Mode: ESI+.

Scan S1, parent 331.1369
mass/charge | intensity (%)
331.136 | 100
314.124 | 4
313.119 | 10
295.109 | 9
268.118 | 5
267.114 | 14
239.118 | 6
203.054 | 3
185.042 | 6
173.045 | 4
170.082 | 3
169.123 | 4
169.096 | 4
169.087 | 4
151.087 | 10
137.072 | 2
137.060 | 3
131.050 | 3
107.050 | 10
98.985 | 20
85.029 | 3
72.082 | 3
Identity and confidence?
Composition C13H24NaO8+; not identified further. This ion alone may not settle the call. RT = 482 s

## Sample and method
Organism or sample type: Cyrtopodium glutiniferum
MS platform: Q Exactive Plus
Preparation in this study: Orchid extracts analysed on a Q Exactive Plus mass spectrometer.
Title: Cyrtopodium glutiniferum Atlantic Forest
